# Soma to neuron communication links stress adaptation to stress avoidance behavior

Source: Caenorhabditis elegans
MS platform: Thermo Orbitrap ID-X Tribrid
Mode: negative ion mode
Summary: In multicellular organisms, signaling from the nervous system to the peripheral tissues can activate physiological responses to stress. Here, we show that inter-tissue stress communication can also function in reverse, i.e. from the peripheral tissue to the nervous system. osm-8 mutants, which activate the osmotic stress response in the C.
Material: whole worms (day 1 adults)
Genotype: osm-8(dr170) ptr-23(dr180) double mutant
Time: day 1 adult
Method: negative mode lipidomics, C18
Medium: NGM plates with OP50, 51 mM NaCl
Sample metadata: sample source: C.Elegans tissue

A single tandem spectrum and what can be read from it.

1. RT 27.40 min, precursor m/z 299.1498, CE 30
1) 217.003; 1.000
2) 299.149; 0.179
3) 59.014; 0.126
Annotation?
Best ion formula, uncertain: C15H23O6-. This ion alone may not settle the call. Some main peaks are unassigned, so the spectrum may be mixed. The spectrum may be mixed.
